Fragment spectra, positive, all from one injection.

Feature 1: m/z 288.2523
Large: 102.055 [C4H8NO2+ (loss of C12H26O)] 116.070 [C5H10NO2+ (loss of C11H24O)] 288.253 [C16H34NO3+ precursor]
Small: 57.070 [C4H9+] 90.977 270.243 [C16H32NO2+ (loss of H2O)]
Assignment: [M+H]+ of C16H33NO3; probably 2-(dodecylamino)-3-hydroxybutanoic acid, CCCCCCCCCCCCNC(C(=O)O)C(C)O or a near isomer. Class: Carboxylic acids and derivatives. (p = 0.80). Retention time: 5.1 min.
Ranked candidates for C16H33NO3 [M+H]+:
- 2-(dodecylamino)-3-hydroxybutanoic acid, CCCCCCCCCCCCNC(C(=O)O)C(C)O (35%)
- 3-[2-hydroxydodecyl(methyl)amino]propanoic acid, CCCCCCCCCCC(O)CN(C)CCC(=O)O (6%)
- none of these (59%)

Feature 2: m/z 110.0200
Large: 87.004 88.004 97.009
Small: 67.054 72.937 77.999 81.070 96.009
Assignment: Reads as magnesium adduct ion (MgC2H4N3O+). (p = 0.91). Retention time: 5.2 min.

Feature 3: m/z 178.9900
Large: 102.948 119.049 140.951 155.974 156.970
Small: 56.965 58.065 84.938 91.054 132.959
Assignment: Likely inorganic or metal-containing ion. (p = 0.80). Retention time: 5.2 min.

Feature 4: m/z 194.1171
Large: 58.065 [C3H8N+ (loss of C8H8O2)] 135.044 [C8H7O2+ (loss of C3H9N)] 194.117 [C11H16NO2+ precursor]
Small: 71.952 107.049 [C7H7O+ (loss of C4H9NO)] 111.968 136.047 148.977
Assignment: Tentatively (4-carboxyphenyl)methyl-trimethylazanium, C[N+](C)(C)Cc1ccc(C(=O)O)cc1 (C11H16NO2, [M]+). (p = 0.57). Retention time: 5.3 min.
Ranked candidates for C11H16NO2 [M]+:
- (4-carboxyphenyl)methyl-trimethylazanium, C[N+](C)(C)Cc1ccc(C(=O)O)cc1 (57%)
- (3-carboxyphenyl)methyl-trimethylazanium, C[N+](C)(C)Cc1cccc(C(=O)O)c1 (6%)
- none of these (37%)

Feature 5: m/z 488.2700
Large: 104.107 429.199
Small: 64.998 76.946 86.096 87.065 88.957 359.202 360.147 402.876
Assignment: Low-mass fragments fit 104.107 C5H14NO+, 86.096 C5H12N+. Commonly read as 104.107 (choline), though other structures fit. Retention time: 5.3 min.

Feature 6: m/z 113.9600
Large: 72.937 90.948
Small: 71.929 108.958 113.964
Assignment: Likely inorganic or metal-containing ion. (p = 0.80). Retention time: 5.3 min.

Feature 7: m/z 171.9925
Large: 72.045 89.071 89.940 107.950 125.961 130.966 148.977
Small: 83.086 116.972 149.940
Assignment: Likely inorganic or metal-containing ion. (p = 0.80). Retention time: 5.3 min.

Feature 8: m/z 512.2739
Large: 86.096 [C5H12N+] 104.107 [C5H14NO+] 453.202 [C21H35NaO7P+ (loss of C3H9N)]
Small: 146.981 [C2H5NaO4P+]
Assignment: A weak lead: LPC 16:3, C24H44NO7P, [M+Na]+. (p = 0.52). Retention time: 5.3 min.

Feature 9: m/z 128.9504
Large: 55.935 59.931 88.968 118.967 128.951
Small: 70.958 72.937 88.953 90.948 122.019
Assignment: Likely inorganic or metal-containing ion. (p = 0.80). Retention time: 5.3 min.

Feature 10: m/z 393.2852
Large: 376.259 [C21H34N3O3+ (loss of NH3)]
Small: 377.264
Assignment: Tentatively CC(C)(C)C(=O)Nc1cc(NC(=O)C(C)(C)C)cc(NC(=O)C(C)(C)C)c1 (C21H33N3O3, [M+NH4]+). (p = 0.64). Retention time: 5.4 min.
Ranked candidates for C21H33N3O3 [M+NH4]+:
- CC(C)(C)C(=O)Nc1cc(NC(=O)C(C)(C)C)cc(NC(=O)C(C)(C)C)c1 (64%)
- N-[3,5-bis(2-methylbutanoylamino)phenyl]-2-methylbutanamide, CCC(C)C(=O)Nc1cc(NC(=O)C(C)CC)cc(NC(=O)C(C)CC)c1 (5%)
- none of these (31%)

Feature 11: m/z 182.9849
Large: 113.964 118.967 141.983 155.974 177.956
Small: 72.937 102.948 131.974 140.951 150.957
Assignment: Likely inorganic or metal-containing ion. (p = 0.80). Retention time: 5.5 min.

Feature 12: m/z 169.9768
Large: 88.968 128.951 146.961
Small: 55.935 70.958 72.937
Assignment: Likely inorganic or metal-containing ion. (p = 0.80). Retention time: 5.5 min.

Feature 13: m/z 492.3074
Large: 86.096 [C5H12N+] 104.107 [C5H14NO+] 184.073 [C5H15NO4P+]
Small: 60.081 [C3H10N+] 125.000 [C2H6O4P+] 474.297 [C24H45NO6P+ (loss of H2O)] 492.308 [C24H47NO7P+ precursor]
Assignment: A weak lead: LPC 16:2, C24H46NO7P, [M+H]+. (p = 0.67). Retention time: 5.5 min.

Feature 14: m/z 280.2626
Large: 280.263 [C18H34NO+ precursor]
Small: 55.055 [C4H7+] 56.050 [C3H6N+] 67.054 [C5H7+] 69.070 [C5H9+] 81.070 [C6H9+ (loss of C12H25NO)] 82.065 [C5H8N+ (loss of C13H26O)] 95.085 [C7H11+ (loss of C11H23NO)] 250.253 [C17H32N+ (loss of CH2O)] 262.252 [C18H32N+ (loss of H2O)]
Assignment: A weak lead: SPB 18:2;O2, C18H35NO2, [M+H-H2O]+. (p = 0.67). Retention time: 5.5 min.

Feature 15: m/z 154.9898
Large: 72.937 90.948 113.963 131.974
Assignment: Likely inorganic or metal-containing ion. (p = 0.80). Retention time: 5.5 min.

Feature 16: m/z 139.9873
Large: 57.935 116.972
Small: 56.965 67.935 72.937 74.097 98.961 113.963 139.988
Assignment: Likely inorganic or metal-containing ion. (p = 0.80). Retention time: 5.5 min.

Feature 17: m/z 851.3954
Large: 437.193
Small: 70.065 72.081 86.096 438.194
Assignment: Low-mass fragments fit 86.096 C5H12N+, 72.081 C4H10N+, 70.065 C4H8N+. Retention time: 5.6 min.

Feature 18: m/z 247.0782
Large: 65.039 [C5H5+ (loss of C9H10O2S)] 67.054 [C5H7+ (loss of C9H8O2S)] 91.054 [C7H7+ (*c1ccc(C)cc1)] 109.064 [C7H9O+ (loss of C7H6OS)] 119.060 124.087 155.016 [C7H7O2S+ (*S(=O)(=O)c1ccc(C)cc1)] 208.882 226.893 247.078 [C14H15O2S+ precursor]
Assignment: [M+H]+ of C14H14O2S, probably 1-methyl-4-(4-methylphenyl)sulfonylbenzene, Cc1ccc(S(=O)(=O)c2ccc(C)cc2)cc1. Class: Benzene and substituted derivatives. (p = 0.75). Retention time: 5.6 min.
Ranked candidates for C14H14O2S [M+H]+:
- 1-methyl-4-(4-methylphenyl)sulfonylbenzene, Cc1ccc(S(=O)(=O)c2ccc(C)cc2)cc1 (75%)
- none of these (25%)

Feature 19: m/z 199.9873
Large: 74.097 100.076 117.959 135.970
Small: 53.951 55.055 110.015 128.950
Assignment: Likely inorganic or metal-containing ion. (p = 0.80). Retention time: 5.6 min.

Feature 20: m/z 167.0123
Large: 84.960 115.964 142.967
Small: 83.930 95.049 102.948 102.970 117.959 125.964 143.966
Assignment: Likely inorganic or metal-containing ion. (p = 0.80). Retention time: 5.6 min.

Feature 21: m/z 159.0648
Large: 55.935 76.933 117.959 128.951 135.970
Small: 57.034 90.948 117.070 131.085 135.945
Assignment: Ion C7H11O4+, likely [M+H]+ of C7H10O4; structure open. Some main peaks are unassigned, so the spectrum may be mixed. Retention time: 5.7 min.

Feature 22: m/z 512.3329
Large: 86.096 [C5H12N+] 104.107 [C5H14NO+] 184.073 [C5H15NO4P+]
Small: 124.999 [C2H6O4P+] 512.333 [C24H51NO8P+ precursor]
Assignment: A weak lead: LPC 16:0;O, C24H50NO8P, [M+H]+. (p = 0.99). Retention time: 5.7 min.

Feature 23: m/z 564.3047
Large: 86.096 [C5H12N+] 104.107 [C5H14NO+] 146.981 [C2H5NaO4P+] 505.231 [C25H39NaO7P+ (loss of C3H9N)]
Assignment: A weak lead: LPC 20:5, C28H48NO7P, [M+Na]+. (p = 0.51). Retention time: 5.8 min.

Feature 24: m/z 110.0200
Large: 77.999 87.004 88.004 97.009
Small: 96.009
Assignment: Reads as magnesium adduct ion (MgC2H4N3O+). (p = 0.91). Retention time: 5.8 min.

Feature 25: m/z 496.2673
Large: 88.039 [C3H6NO2+] 106.050 [C3H8NO3+] 155.010 [C3H8O5P+] 184.073 [C5H15NO4P+] 185.077 311.257 [C19H35O3+ (loss of C3H8NO6P)]
Small: 86.096 [C5H12N+] 104.107 [C5H14NO+] 167.979 435.187
Assignment: A weak lead: LPS 16:1, C22H42NO9P, [M+H]+. (p = 0.56). Retention time: 5.8 min.

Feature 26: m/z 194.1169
Large: 58.065 [C3H8N+ (loss of C8H8O2)] 135.044 [C8H7O2+ (loss of C3H9N)] 194.117 [C11H16NO2+ precursor]
Small: 71.952 107.049 [C7H7O+ (loss of C4H9NO)] 111.968 148.977
Assignment: Tentatively (4-carboxyphenyl)methyl-trimethylazanium, C[N+](C)(C)Cc1ccc(C(=O)O)cc1 (C11H16NO2, [M]+). (p = 0.58). Retention time: 5.8 min.
Ranked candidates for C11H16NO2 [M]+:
- (4-carboxyphenyl)methyl-trimethylazanium, C[N+](C)(C)Cc1ccc(C(=O)O)cc1 (58%)
- (3-carboxyphenyl)methyl-trimethylazanium, C[N+](C)(C)Cc1cccc(C(=O)O)c1 (6%)
- none of these (36%)

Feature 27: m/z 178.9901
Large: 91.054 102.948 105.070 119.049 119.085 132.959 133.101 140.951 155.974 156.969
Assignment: Likely inorganic or metal-containing ion. (p = 0.80). Retention time: 5.8 min.

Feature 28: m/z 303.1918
Large: 285.182 [C17H26NaO2+ (loss of H2O)] 303.192 [C17H28NaO3+ precursor]
Small: 78.974 86.943 90.963 97.047 159.065 219.913
Assignment: Best ion formula, uncertain: C17H28NaO3+. (p = 0.50). Retention time: 5.8 min.

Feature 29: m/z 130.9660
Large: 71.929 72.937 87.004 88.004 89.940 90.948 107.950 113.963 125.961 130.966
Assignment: Reads as iron adduct ion (FeC2H5NO2+). (p = 0.97). Retention time: 5.8 min.

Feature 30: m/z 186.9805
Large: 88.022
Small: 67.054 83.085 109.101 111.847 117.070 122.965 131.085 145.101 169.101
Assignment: Likely inorganic or metal-containing ion. A better scan would help confirm this. (p = 0.78). Retention time: 5.9 min.

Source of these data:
Source: Mus musculus
Acquired on: Q Exactive
Preparation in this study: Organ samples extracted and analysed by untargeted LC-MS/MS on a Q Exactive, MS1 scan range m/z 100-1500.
Sex: female
Material: lung
Study: ABX 3D Mouse Plates 22-28
